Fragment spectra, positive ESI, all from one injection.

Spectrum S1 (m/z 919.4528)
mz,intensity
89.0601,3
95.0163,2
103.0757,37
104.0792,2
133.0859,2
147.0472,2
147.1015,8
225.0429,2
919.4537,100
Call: Fragments with one fitting formula: 103.0757 C5H11O2+, 89.0601 C4H9O2+. No formula scored well. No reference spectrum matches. Retention time: 535 s.

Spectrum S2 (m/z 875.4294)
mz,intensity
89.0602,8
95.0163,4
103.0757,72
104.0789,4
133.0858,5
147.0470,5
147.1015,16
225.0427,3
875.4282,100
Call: Fragments with one fitting formula: 103.0757 C5H11O2+, 89.0602 C4H9O2+. No formula scored well. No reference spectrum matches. Retention time: 540 s.

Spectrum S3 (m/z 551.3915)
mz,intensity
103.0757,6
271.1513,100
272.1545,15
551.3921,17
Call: Fragments with one fitting formula: 103.0757 C5H11O2+. Ranked ion formulas (unconfirmed): C30H56NaO7+, score 0.43. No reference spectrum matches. Retention time: 540 s.

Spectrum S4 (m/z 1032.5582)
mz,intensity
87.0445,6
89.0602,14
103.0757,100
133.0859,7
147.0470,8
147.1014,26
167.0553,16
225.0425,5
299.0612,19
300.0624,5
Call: Fragments with one fitting formula: 103.0757 C5H11O2+, 89.0602 C4H9O2+, 87.0445 C4H7O2+. No formula scored well. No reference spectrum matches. Retention time: 543 s.

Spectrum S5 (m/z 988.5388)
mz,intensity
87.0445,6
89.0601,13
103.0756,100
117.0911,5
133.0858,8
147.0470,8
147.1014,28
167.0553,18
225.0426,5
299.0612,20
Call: Fragments with one fitting formula: 103.0756 C5H11O2+, 89.0601 C4H9O2+, 87.0445 C4H7O2+. No formula scored well. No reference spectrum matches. Retention time: 544 s.

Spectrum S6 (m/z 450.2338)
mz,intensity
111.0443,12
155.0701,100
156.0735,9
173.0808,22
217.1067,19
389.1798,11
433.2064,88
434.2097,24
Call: Likely 1,4,7,14,17,20-hexaoxacyclohexacosane-8,13,21,26-tetrone, O=C1CCCCC(=O)OCCOCCOC(=O)CCCCC(=O)OCCOCCO1 (C20H32O10, [M+NH4]+). Estimated probability 0.74. Retention time: 545 s.
Peak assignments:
  111.0443: C6H7O2+
  173.0808: C8H13O4+
  217.1067: C10H17O5+
  389.1798: C18H29O9+ (loss of C2H7NO)
  433.2064: C20H33O10+ (loss of NH3)
Structure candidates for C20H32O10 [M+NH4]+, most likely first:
  1,4,7,14,17,20-hexaoxacyclohexacosane-8,13,21,26-tetrone, O=C1CCCCC(=O)OCCOCCOC(=O)CCCCC(=O)OCCOCCO1: 0.74
  not listed: 0.26

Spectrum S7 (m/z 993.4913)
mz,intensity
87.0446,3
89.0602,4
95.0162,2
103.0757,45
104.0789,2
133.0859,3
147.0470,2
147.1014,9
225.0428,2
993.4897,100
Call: Fragments with one fitting formula: 103.0757 C5H11O2+, 89.0602 C4H9O2+, 87.0446 C4H7O2+. No formula scored well. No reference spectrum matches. Retention time: 546 s.

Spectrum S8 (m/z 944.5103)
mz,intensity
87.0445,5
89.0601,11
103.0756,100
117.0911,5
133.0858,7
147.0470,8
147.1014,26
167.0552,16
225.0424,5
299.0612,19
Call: Fragments with one fitting formula: 103.0756 C5H11O2+, 89.0601 C4H9O2+, 87.0445 C4H7O2+. No formula scored well. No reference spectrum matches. Retention time: 548 s.

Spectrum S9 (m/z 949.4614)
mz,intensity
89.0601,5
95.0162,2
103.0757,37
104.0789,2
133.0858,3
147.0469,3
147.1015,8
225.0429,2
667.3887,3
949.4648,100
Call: Fragments with one fitting formula: 103.0757 C5H11O2+, 89.0601 C4H9O2+. No formula scored well. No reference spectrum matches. Retention time: 548 s.

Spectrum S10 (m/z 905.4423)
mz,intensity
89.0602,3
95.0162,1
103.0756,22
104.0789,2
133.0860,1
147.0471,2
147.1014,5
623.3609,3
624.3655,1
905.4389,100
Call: Fragments with one fitting formula: 103.0756 C5H11O2+, 89.0602 C4H9O2+. No formula scored well. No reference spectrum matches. Retention time: 550 s.

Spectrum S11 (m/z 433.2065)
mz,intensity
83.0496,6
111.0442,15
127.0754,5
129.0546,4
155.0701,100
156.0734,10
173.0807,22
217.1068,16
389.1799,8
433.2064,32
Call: [M+H]+ of C20H32O10; best candidate, uncertain: 1,4,7,14,17,20-hexaoxacyclohexacosane-8,13,21,26-tetrone, O=C1CCCCC(=O)OCCOCCOC(=O)CCCCC(=O)OCCOCCO1. Estimated probability 0.67. Retention time: 550 s.
Peak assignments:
  83.0496: C5H7O+
  111.0442: C6H7O2+
  127.0754: C7H11O2+
  129.0546: C6H9O3+
  173.0807: C8H13O4+
  217.1068: C10H17O5+
  389.1799: C18H29O9+ (loss of C2H4O)
  433.2064: C20H33O10+ (precursor)
Structure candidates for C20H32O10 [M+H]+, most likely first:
  1,4,7,14,17,20-hexaoxacyclohexacosane-8,13,21,26-tetrone, O=C1CCCCC(=O)OCCOCCOC(=O)CCCCC(=O)OCCOCCO1: 0.67
  not listed: 0.33

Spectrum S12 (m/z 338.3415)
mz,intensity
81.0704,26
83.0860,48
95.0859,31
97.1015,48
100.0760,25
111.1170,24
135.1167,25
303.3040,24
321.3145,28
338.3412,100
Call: Likely formula C22H43NO ([M+H]+, ion C22H44NO+). Likely class: Fatty Acyls. Estimated probability 0.98. Retention time: 551 s.
Peak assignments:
  81.0704: C6H9+
  83.0860: C6H11+
  95.0859: C7H11+
  97.1015: C7H13+
  100.0760: C5H10NO+
  111.1170: C8H15+
  135.1167: C10H15+
  303.3040: C22H39+ (loss of H2O + NH3)
  321.3145: C22H41O+ (loss of NH3)
  338.3412: C22H44NO+ (precursor)

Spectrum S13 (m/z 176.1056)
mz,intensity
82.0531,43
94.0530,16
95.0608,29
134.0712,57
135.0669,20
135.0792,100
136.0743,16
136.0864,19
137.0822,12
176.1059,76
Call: Fragments with one fitting formula: 136.0864 C7H10N3+, 134.0712 C7H8N3+. No formula scored well. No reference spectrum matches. Retention time: 552 s.

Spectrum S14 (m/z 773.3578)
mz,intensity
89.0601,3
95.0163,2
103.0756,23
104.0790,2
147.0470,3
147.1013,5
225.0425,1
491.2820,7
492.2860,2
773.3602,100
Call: Fragments with one fitting formula: 103.0756 C5H11O2+, 89.0601 C4H9O2+. No formula scored well. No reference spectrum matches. Retention time: 556 s.

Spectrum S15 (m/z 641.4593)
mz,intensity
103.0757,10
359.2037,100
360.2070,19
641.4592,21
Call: Tentative composition C34H66NaO9+. Estimated probability 0.51. Retention time: 560 s.
Peak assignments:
  103.0757: C5H11O2+
  359.2037: C16H32NaO7+
  641.4592: C34H66NaO9+ (precursor)

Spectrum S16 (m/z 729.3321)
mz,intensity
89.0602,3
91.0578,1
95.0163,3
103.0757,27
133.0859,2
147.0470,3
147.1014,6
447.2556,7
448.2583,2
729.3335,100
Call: Fragments with one fitting formula: 103.0757 C5H11O2+, 89.0602 C4H9O2+. No formula scored well. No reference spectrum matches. Retention time: 560 s.

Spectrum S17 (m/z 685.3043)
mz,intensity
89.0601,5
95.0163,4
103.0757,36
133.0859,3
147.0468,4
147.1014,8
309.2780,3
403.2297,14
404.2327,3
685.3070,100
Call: Fragments with one fitting formula: 103.0757 C5H11O2+, 89.0601 C4H9O2+. No formula scored well. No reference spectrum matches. Retention time: 563 s.

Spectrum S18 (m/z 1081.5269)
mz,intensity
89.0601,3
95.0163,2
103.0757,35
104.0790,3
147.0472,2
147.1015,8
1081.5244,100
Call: Fragments with one fitting formula: 103.0757 C5H11O2+, 89.0601 C4H9O2+. No formula scored well. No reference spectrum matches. Retention time: 563 s.

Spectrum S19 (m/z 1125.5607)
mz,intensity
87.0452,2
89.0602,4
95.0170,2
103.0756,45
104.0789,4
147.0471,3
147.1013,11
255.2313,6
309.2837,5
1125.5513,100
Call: Fragments with one fitting formula: 103.0756 C5H11O2+, 89.0602 C4H9O2+. No formula scored well. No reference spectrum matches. Retention time: 563 s.

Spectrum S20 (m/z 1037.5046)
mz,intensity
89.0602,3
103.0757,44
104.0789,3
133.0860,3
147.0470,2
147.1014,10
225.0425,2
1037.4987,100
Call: Fragments with one fitting formula: 103.0757 C5H11O2+, 89.0602 C4H9O2+. No formula scored well. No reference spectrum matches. Retention time: 567 s.

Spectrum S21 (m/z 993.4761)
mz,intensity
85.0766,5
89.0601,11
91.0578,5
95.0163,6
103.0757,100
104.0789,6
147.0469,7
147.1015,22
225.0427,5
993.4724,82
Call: Fragments with one fitting formula: 103.0757 C5H11O2+, 89.0601 C4H9O2+. No formula scored well. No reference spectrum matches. Retention time: 572 s.

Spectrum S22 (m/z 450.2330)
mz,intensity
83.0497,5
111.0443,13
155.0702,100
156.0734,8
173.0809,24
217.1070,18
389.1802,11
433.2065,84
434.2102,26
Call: Likely 1,4,7,14,17,20-hexaoxacyclohexacosane-8,13,21,26-tetrone, O=C1CCCCC(=O)OCCOCCOC(=O)CCCCC(=O)OCCOCCO1 (C20H32O10, [M+NH4]+). Likely class: Carboxylic acids and derivatives. Estimated probability 0.74. Retention time: 576 s.
Peak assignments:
  83.0497: C5H7O+
  111.0443: C6H7O2+
  173.0809: C8H13O4+
  217.1070: C10H17O5+
  389.1802: C18H29O9+ (loss of C2H7NO)
  433.2065: C20H33O10+ (loss of NH3)
Structure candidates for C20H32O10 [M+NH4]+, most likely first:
  1,4,7,14,17,20-hexaoxacyclohexacosane-8,13,21,26-tetrone, O=C1CCCCC(=O)OCCOCCOC(=O)CCCCC(=O)OCCOCCO1: 0.74
  not listed: 0.26

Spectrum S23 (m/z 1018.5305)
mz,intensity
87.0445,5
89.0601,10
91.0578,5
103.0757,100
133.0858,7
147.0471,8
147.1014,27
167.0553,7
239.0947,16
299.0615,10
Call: Fragments with one fitting formula: 103.0757 C5H11O2+, 89.0601 C4H9O2+. No formula scored well. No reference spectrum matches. Retention time: 580 s.

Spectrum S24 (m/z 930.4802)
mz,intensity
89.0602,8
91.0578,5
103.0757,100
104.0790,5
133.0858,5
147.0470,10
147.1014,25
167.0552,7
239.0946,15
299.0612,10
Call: Fragments with one fitting formula: 103.0757 C5H11O2+, 89.0602 C4H9O2+. No formula scored well. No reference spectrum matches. Retention time: 581 s.

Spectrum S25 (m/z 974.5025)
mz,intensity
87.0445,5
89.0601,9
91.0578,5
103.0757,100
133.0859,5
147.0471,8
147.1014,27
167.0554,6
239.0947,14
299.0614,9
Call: Fragments with one fitting formula: 103.0757 C5H11O2+, 89.0601 C4H9O2+. No formula scored well. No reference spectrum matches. Retention time: 582 s.

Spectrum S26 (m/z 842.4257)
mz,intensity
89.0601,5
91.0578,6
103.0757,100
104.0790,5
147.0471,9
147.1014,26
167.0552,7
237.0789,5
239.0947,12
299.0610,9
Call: Fragments with one fitting formula: 103.0757 C5H11O2+, 89.0601 C4H9O2+. No formula scored well. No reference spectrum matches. Retention time: 584 s.

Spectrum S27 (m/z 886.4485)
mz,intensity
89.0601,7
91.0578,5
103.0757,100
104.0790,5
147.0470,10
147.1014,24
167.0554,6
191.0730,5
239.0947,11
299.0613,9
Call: Fragments with one fitting formula: 103.0757 C5H11O2+, 89.0601 C4H9O2+. No formula scored well. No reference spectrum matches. Retention time: 585 s.

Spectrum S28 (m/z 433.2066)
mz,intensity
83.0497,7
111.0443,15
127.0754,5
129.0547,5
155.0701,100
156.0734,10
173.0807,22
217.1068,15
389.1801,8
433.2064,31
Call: [M+H]+ of C20H32O10; best candidate, uncertain: 1,4,7,14,17,20-hexaoxacyclohexacosane-8,13,21,26-tetrone, O=C1CCCCC(=O)OCCOCCOC(=O)CCCCC(=O)OCCOCCO1. Estimated probability 0.67. Retention time: 586 s.
Peak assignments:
  83.0497: C5H7O+
  111.0443: C6H7O2+
  127.0754: C7H11O2+
  129.0547: C6H9O3+
  173.0807: C8H13O4+
  217.1068: C10H17O5+
  389.1801: C18H29O9+ (loss of C2H4O)
  433.2064: C20H33O10+ (precursor)
Structure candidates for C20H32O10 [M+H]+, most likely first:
  1,4,7,14,17,20-hexaoxacyclohexacosane-8,13,21,26-tetrone, O=C1CCCCC(=O)OCCOCCOC(=O)CCCCC(=O)OCCOCCO1: 0.67
  not listed: 0.33

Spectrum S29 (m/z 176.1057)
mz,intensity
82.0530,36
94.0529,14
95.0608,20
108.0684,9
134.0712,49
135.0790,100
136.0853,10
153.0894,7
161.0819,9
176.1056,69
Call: Fragments with one fitting formula: 134.0712 C7H8N3+. No formula scored well. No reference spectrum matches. Retention time: 613 s.

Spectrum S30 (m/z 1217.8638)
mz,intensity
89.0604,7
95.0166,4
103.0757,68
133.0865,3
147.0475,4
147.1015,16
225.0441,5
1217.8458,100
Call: Fragments with one fitting formula: 103.0757 C5H11O2+, 89.0604 C4H9O2+. No formula scored well. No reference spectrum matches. Retention time: 622 s.

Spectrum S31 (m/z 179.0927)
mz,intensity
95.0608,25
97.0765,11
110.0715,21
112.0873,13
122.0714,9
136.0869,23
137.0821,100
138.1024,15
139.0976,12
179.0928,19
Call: Likely formula C8H10N4O ([M+H]+, ion C8H11N4O+). Estimated probability 0.83. Retention time: 624 s.
Peak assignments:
  95.0608: C5H7N2+ (loss of C3H4N2O)
  97.0765: C5H9N2+ (loss of C3H2N2O)
  110.0715: C5H8N3+ (loss of C3H3NO)
  112.0873: C5H10N3+ (loss of C3HNO)
  122.0714: C6H8N3+ (loss of C2H3NO)
  136.0869: C7H10N3+ (loss of HNCO)
  137.0821: C6H9N4+ (loss of C2H2O)
  179.0928: C8H11N4O+ (precursor)

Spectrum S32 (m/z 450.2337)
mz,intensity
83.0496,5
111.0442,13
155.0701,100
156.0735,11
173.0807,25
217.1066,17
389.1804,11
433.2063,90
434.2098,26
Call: Likely 1,4,7,14,17,20-hexaoxacyclohexacosane-8,13,21,26-tetrone, O=C1CCCCC(=O)OCCOCCOC(=O)CCCCC(=O)OCCOCCO1 (C20H32O10, [M+NH4]+). Estimated probability 0.74. Retention time: 625 s.
Peak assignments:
  83.0496: C5H7O+
  111.0442: C6H7O2+
  173.0807: C8H13O4+
  217.1066: C10H17O5+
  389.1804: C18H29O9+ (loss of C2H7NO)
  433.2063: C20H33O10+ (loss of NH3)
Structure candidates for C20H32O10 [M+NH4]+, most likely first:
  1,4,7,14,17,20-hexaoxacyclohexacosane-8,13,21,26-tetrone, O=C1CCCCC(=O)OCCOCCOC(=O)CCCCC(=O)OCCOCCO1: 0.74
  not listed: 0.26

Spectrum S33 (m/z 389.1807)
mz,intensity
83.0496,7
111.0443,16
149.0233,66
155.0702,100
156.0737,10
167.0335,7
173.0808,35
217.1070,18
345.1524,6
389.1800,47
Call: [M+H]+ of C18H28O9; best candidate, uncertain: 1,4,7,14,17-pentaoxacyclotricosane-8,13,18,23-tetrone, O=C1CCCCC(=O)OCCOC(=O)CCCCC(=O)OCCOCCO1. Estimated probability 0.65. Retention time: 626 s.
Peak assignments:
  83.0496: C5H7O+
  111.0443: C6H7O2+
  149.0233: C8H5O3+
  167.0335: C8H7O4+
  173.0808: C8H13O4+
  217.1070: C10H17O5+
  389.1800: C18H29O9+ (precursor)
Structure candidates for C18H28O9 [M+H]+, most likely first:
  1,4,7,14,17-pentaoxacyclotricosane-8,13,18,23-tetrone, O=C1CCCCC(=O)OCCOC(=O)CCCCC(=O)OCCOCCO1: 0.65
  not listed: 0.35

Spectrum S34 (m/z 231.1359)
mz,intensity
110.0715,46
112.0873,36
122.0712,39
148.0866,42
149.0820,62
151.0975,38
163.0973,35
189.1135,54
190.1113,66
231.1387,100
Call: Fragments with one fitting formula: 148.0866 C8H10N3+, 122.0712 C6H8N3+, 110.0715 C5H8N3+. Commonly read as 110.0715 (histidine immonium), though other structures fit. No formula scored well. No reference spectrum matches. Retention time: 629 s.

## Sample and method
Organism or sample type: Homo sapiens
MS platform: Q Exactive
Study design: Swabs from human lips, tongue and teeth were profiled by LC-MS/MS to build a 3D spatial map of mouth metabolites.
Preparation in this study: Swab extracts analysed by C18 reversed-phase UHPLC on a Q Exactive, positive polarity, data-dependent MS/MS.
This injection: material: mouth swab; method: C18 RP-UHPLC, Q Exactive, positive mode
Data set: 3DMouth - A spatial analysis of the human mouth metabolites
Tags: Human, Swab, Mouth, Teeth
